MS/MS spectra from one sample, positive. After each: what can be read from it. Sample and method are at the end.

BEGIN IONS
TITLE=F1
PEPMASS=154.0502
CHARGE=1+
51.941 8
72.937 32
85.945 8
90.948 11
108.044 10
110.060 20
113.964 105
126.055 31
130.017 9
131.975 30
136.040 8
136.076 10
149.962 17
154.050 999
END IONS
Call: Ion formula probably C7H8NO3+. RT 0.6 min.

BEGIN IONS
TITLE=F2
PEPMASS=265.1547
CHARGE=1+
84.081 35
100.076 226 C5H10NO+
120.081 999 C8H10N+
121.084 94
136.076 34
149.060 32
166.086 696 C9H12NO2+ (loss of C5H9NO)
167.090 87
176.016 167
238.016 105
265.154 47 precursor
END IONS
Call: [M+H]+ of C14H20N2O3; a weak lead is 2-(5-aminopentanoylamino)-3-phenylpropanoic acid, NCCCCC(=O)NC(Cc1ccccc1)C(=O)O or something close to it. Likely class: Carboxylic acids and derivatives. Estimated probability 0.51. RT 0.5 min.
Ranked candidates for C14H20N2O3 [M+H]+: 2-(5-aminopentanoylamino)-3-phenylpropanoic acid, NCCCCC(=O)NC(Cc1ccccc1)C(=O)O 24% | 2-(4-aminopentanoylamino)-3-phenylpropanoic acid, CC(N)CCC(=O)NC(Cc1ccccc1)C(=O)O 11% | 2-[(4-amino-2-methylbutanoyl)amino]-3-phenylpropanoic acid, CC(CCN)C(=O)NC(Cc1ccccc1)C(=O)O 4% | none of these 61%

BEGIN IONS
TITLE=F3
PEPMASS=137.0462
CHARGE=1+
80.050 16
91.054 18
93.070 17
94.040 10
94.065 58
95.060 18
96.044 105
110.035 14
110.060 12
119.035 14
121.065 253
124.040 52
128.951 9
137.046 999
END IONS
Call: Likely formula C5H4N4O ([M+H]+, ion C5H5N4O+). RT 0.4 min.

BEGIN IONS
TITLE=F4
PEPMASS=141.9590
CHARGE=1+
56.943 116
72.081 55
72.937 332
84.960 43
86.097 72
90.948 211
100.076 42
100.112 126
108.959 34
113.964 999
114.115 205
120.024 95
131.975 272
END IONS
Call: Likely inorganic or metal-containing ion. Estimated probability 0.80. RT 0.6 min.

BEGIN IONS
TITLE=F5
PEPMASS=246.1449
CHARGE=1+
69.070 182 C5H9+
86.097 578 C5H12N+
87.055 526 C3H7N2O+
98.024 185 C4H4NO2+
116.071 177 C5H10NO2+
132.102 257 C6H14NO2+
141.103 643 C7H13N2O+
143.118 167 C7H15N2O+
166.086 951 C9H12NO2+ (loss of CH8N2O2)
183.113 186 C9H15N2O2+ (loss of CH5NO2)
187.108 662 C8H15N2O3+ (loss of C2H5NO)
200.140 339 C9H18N3O2+ (loss of CH2O2)
212.092 999
229.118 453 C10H17N2O4+ (loss of NH3)
END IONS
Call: Likely formula C10H19N3O4 ([M+H]+, ion C10H20N3O4+). Likely class: Carboxylic acids and derivatives. Estimated probability 0.97. RT 0.5 min.
Ranked candidates for C10H19N3O4 [M+H]+: Asparaginyl-Isoleucine, CCC(C)C(NC(=O)C(N)CC(N)=O)C(=O)O 18% | Asn-Leu, CC(C)CC(NC(=O)C(N)CC(N)=O)C(=O)O 4% | none of these 78%

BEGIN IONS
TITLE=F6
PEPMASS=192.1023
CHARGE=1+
70.065 75 C4H8N+
81.034 58 C5H5O+
86.097 163
87.044 56 C4H7O2+
107.960 61
110.071 55
119.049 107 C8H7O+ (loss of C3H7NO)
136.076 54 C8H10NO+ (loss of C3H4O)
146.060 94 C9H8NO+ (loss of C2H6O)
148.076 50 C9H10NO+ (loss of C2H4O)
156.077 53
165.065 89
170.973 56
192.102 999 precursor
END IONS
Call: Ion formula C11H14NO2+; adduct and structure open. Estimated probability 0.97. RT 0.5 min.

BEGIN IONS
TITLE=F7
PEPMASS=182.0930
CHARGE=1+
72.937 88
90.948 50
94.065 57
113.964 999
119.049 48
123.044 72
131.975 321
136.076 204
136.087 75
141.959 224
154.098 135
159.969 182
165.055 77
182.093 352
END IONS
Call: Ion formula probably C8H12N3O2+. This spectrum alone may not be enough to confirm it. Much of the strong signal is not assigned to this ion. RT 0.5 min.

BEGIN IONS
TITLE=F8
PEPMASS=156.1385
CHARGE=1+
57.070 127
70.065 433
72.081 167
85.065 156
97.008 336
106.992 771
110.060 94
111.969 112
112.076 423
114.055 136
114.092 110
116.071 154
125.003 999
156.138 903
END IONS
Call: Ion formula probably C9H18NO+. Much of the strong signal is not assigned to this ion. RT 0.6 min.

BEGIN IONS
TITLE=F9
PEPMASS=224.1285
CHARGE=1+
113.964 31
120.081 118 C8H10N+
121.029 63 C7H5O2+
152.071 72 C8H10NO2+ (loss of C4H8O)
155.975 75
165.055 999 C9H9O3+ (loss of C3H9N)
165.102 96
166.058 96
177.956 35
180.066 65 C9H10NO3+ (loss of C3H8)
200.973 62
224.128 180 precursor
END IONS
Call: Likely formula C12H18NO3 ([M]+, ion C12H18NO3+). Estimated probability 0.73. RT 0.7 min.
Ranked candidates for C12H18NO3 [M]+: 4-Hydroxybenzoylcholine, C[N+](C)(C)CCOC(=O)c1ccc(O)cc1 29% | none of these 71%

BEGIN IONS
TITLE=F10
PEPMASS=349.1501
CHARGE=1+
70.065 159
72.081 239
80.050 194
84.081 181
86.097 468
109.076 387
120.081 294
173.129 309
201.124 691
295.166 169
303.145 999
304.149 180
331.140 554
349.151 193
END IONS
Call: Losses from the precursor: H2O to 331.140, CH2O2 to 303.145. Low-mass fragments fit 173.129 C8H17N2O2+, 120.081 C8H10N+, 109.076 C6H9N2+, 86.097 C5H12N+, 84.081 C5H10N+, 80.050 C5H6N+, 72.081 C4H10N+, 70.065 C4H8N+. Possible markers: 120.081 (phenylalanine immonium), 86.097 (leucine or isoleucine immonium), 84.081 (lysine or pipecolate immonium). Formula candidates: C16H21N4O5+, score 0.49. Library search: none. RT 0.5 min.

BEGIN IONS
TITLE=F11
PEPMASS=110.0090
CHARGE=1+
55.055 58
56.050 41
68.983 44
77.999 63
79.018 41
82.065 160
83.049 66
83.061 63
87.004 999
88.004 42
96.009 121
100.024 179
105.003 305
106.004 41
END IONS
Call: Reads as magnesium adduct ion (MgC3H4NO2+). Estimated probability 0.94. RT 0.4 min.

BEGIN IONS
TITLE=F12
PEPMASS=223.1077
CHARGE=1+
113.964 34
120.081 410 C8H10N+
121.029 74 C7H5O2+
121.084 44
141.959 31
155.975 77
156.983 31
162.055 30
165.055 999 C9H9O3+ (loss of C2H6N2)
165.102 103 C9H13N2O+ (loss of C2H2O2)
166.058 31
177.957 44
200.973 68
END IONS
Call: Likely formula C11H14N2O3 ([M+H]+, ion C11H15N2O3+). Likely class: Carboxylic acids and derivatives. Estimated probability 0.82. RT 0.6 min.

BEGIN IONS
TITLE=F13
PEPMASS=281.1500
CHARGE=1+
72.081 362 C4H10N+
116.071 53 C5H10NO2+
119.049 44 C8H7O+
136.076 999 C8H10NO+
137.079 126
182.082 40 C9H12NO3+ (loss of C5H9NO)
235.145 32
281.150 88 precursor
END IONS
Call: [M+H]+ of C14H20N2O4; a weak lead is Val-Tyr, CC(C)C(N)C(=O)NC(Cc1ccc(O)cc1)C(=O)O or something close to it. Likely class: Carboxylic acids and derivatives. Estimated probability 0.69. RT 0.6 min.
Ranked candidates for C14H20N2O4 [M+H]+: Val-Tyr, CC(C)C(N)C(=O)NC(Cc1ccc(O)cc1)C(=O)O 22% | Tyrosyl-Valine, CC(C)C(NC(=O)C(N)Cc1ccc(O)cc1)C(=O)O 5% | none of these 73%

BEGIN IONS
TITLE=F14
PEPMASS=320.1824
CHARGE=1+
70.065 999 C4H8N+
72.081 355 C4H10N+
84.081 313 C5H10N+
86.097 319 C5H12N+
112.076 197 C6H10NO+
175.119 371
177.055 231 C10H9O3+
187.145 719 C9H19N2O2+
188.055 262 C7H10NO5+
212.056 191
215.139 202 C10H19N2O3+
234.113 210
305.080 214
305.160 249
END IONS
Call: Likely formula C13H25N3O6 ([M+H]+, ion C13H26N3O6+). This scan alone may not settle the call. Estimated probability 0.90. RT 0.4 min.

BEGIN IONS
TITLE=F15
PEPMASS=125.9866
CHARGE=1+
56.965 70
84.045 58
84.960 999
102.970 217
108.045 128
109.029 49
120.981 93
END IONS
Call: Reads as calcium adduct ion (CaC3H4NO2+). Estimated probability 0.65. RT 0.4 min.

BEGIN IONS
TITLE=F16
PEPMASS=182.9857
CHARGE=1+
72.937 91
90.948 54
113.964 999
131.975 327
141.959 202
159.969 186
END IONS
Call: Likely inorganic or metal-containing ion. Estimated probability 0.80. RT 0.5 min.

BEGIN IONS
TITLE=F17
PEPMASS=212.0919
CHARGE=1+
70.065 124 C4H8N+
72.081 144 C4H10N+
86.097 112
87.044 530 C4H7O2+
88.076 229 C4H10NO+
120.081 93 C8H10N+ (loss of C2H4O4)
126.055 807 C6H8NO2+ (loss of C4H6O2)
165.066 331
166.086 97 C9H12NO2+ (loss of CH2O2)
167.082 118
170.080 92
185.104 291
195.077 250
212.092 999 precursor
END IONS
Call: Likely formula C10H13NO4 ([M+H]+, ion C10H14NO4+). Estimated probability 0.80. RT 0.5 min.

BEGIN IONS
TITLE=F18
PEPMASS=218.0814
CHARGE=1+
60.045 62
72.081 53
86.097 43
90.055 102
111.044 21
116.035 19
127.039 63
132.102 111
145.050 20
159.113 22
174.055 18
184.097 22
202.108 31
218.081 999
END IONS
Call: Ion formula probably C12H12NO3+. Another ion of the same compound would help confirm this. RT 0.6 min.

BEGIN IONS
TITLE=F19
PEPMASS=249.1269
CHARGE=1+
70.065 190 C4H8N+
72.081 999 C4H10N+
81.034 300 C5H5O+
86.097 264 C5H12N+
137.046 300
150.059 260 C5H12NO2S+ (loss of C5H9NO)
156.077 90
184.043 352
185.047 124
222.044 158
226.924 88
230.049 242
231.052 140
232.044 91
END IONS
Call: [M+H]+ of C10H20N2O3S; a weak lead is met-val, CSCCC(N)C(=O)NC(C(=O)O)C(C)C or something close to it. Likely class: Carboxylic acids and derivatives. This scan alone may not settle the call. Estimated probability 0.63. RT 0.6 min.
Ranked candidates for C10H20N2O3S [M+H]+: met-val, CSCCC(N)C(=O)NC(C(=O)O)C(C)C 63% | none of these 37%

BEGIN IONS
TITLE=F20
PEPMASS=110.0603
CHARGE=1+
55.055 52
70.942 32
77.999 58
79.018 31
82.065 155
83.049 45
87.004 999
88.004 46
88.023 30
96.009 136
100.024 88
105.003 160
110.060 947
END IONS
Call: Ion formula probably C6H8NO+. This scan alone may not settle the call. Much of the strong signal is not assigned to this ion. RT 0.6 min.

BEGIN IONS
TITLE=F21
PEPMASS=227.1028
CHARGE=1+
70.065 999 C4H8N+
71.069 38
72.081 36
84.045 329 C4H6NO+
84.081 56 C5H10N+
100.112 141
116.071 257 C5H10NO2+
181.098 542 C9H13N2O2+ (loss of CH2O2)
182.101 62
183.113 40
209.092 807 C10H13N2O3+ (loss of H2O)
210.096 95
227.102 143 precursor
END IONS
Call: [M+H]+ of C10H14N2O4; probably Cyclo(Pro-Glu), O=C(O)CCC1NC(=O)C2CCCN2C1=O or a near isomer. Likely class: Carboxylic acids and derivatives. Estimated probability 0.72. RT 0.5 min.
Ranked candidates for C10H14N2O4 [M+H]+: Cyclo(Pro-Glu), O=C(O)CCC1NC(=O)C2CCCN2C1=O 72% | none of these 28%

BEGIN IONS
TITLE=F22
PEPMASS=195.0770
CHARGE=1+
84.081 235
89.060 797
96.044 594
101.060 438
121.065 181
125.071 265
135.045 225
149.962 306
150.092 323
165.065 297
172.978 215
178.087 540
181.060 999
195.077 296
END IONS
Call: Ion formula probably C9H11N2O3+. This scan alone may not settle the call. RT 0.5 min.

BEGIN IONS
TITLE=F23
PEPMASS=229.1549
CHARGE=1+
58.066 13 C3H8N+
60.081 25 C3H10N+
70.065 76 C4H8N+
72.081 19 C4H10N+
84.081 24 C5H10N+
86.097 25 C5H12N+
114.055 12 C5H8NO2+
114.066 67
124.076 17 C7H10NO+
142.087 134 C7H12NO2+ (loss of C4H9NO)
143.090 15
170.081 11 C8H12NO3+ (loss of C3H9N)
189.007 13
229.155 999 precursor
END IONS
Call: [M]+ of C11H21N2O3; best candidate, uncertain: Tmap, CC(C(=O)N1CCCC1C(=O)[O-])[N+](C)(C)C. Estimated probability 0.63. RT 0.5 min.
Ranked candidates for C11H20N2O3 [M]+: Tmap, CC(C(=O)N1CCCC1C(=O)[O-])[N+](C)(C)C 63% | none of these 37%

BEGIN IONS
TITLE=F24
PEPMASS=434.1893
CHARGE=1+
70.065 111 C4H8N+
72.081 246 C4H10N+
112.040 57 C5H6NO2+
112.112 59 C7H14N+
127.087 192 C6H11N2O+
169.097 501 C8H13N2O2+
201.070 308
235.057 55 C8H15N2O2S2+
240.171 56 C12H22N3O2+
272.143 61 C12H22N3O2S+
306.131 74 C12H24N3O2S2+
323.157 141 C12H27N4O2S2+
416.178 83 C17H30N5O3S2+ (loss of H2O)
434.189 999 precursor
END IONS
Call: Likely formula C17H31N5O4S2 ([M+H]+, ion C17H32N5O4S2+). Likely class: Carboxylic acids and derivatives. Estimated probability 0.87. RT 0.4 min.

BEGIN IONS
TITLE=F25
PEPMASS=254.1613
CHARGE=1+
70.065 28
137.046 105 C5H5N4O+
167.118 49 C9H15N2O+ (loss of C2H5N3O)
194.129 124 C10H16N3O+ (loss of CH4N2O)
195.113 867 C10H15N2O2+ (loss of CH5N3)
196.117 90
237.135 58 C11H17N4O2+ (loss of NH3)
254.161 999 precursor
END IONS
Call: [M+H]+ of C11H19N5O2; a weak lead is Verpacamide A, NC(N)=NCCCC1NC(=O)C2CCCN2C1=O or something close to it. Likely class: Carboxylic acids and derivatives. Estimated probability 0.59. RT 0.4 min.
Ranked candidates for C11H19N5O2 [M+H]+: Verpacamide A, NC(N)=NCCCC1NC(=O)C2CCCN2C1=O 59% | none of these 41%

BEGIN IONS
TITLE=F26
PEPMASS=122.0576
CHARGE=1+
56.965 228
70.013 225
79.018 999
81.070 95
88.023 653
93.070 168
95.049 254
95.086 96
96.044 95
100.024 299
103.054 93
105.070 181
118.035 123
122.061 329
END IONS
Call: Ion formula probably C7H8NO+. RT 0.6 min.

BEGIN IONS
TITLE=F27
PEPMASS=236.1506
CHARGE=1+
70.065 169 C4H8N+
72.081 268 C4H10N+
81.034 131 C5H5O+
84.081 331 C5H10N+
86.097 172 C5H12N+
106.029 225 C6H4NO+
146.060 422 C9H8NO+ (loss of C2H10N4)
176.119 226 C10H14N3+ (loss of CH4N2O)
177.103 713 C10H13N2O+ (loss of CH5N3)
213.036 132
218.081 135
219.124 527 C11H15N4O+ (loss of NH3)
220.097 120
236.151 999 precursor
END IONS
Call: Ion formula probably C11H18N5O+. Estimated probability 0.58. RT 0.4 min.
Ranked candidates for C11H17N5O [M+H]+: N-[4-(diaminomethylideneamino)butyl]pyridine-3-carboxamide, NC(N)=NCCCCNC(=O)c1cccnc1 39% | N-[4-(diaminomethylideneamino)butyl]pyridine-2-carboxamide, N=C(N)NCCCCNC(=O)c1ccccn1 (in silico) 3% | none of these 58%

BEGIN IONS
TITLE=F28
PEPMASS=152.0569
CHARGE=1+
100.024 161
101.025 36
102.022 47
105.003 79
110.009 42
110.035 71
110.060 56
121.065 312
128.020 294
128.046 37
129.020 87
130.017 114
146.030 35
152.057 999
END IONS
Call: Ion formula C5H6N5O+; adduct and structure open. RT 0.4 min.

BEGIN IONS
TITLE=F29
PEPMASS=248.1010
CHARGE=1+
70.065 37 C4H8N+
72.081 79 C4H10N+
84.045 28 C4H6NO+
84.081 41 C5H10N+
86.097 32 C5H12N+
118.086 35 C5H12NO2+
130.050 20 C5H8NO3+
154.087 19 C8H12NO2+ (loss of C2H3N2NaO)
176.119 33
177.103 121 C10H13N2O+ (loss of H2NNaO2)
190.087 47
194.129 35
224.928 25
248.101 999 precursor
END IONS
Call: Likely formula C10H15N3O3 ([M+Na]+, ion C10H15N3NaO3+). Likely class: Carboxylic acids and derivatives. Another ion of the same compound would help confirm this. Estimated probability 0.83. RT 0.5 min.

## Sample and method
Sample origin: Homo sapiens
MS platform: Q Exactive
Study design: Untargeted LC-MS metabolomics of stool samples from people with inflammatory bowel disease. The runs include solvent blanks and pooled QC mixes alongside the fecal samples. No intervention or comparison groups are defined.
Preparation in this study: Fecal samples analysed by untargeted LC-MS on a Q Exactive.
Material: feces
Clinical group: inflammatory bowel disease
Dataset: IBD Stool Samples Metabolomics
Repository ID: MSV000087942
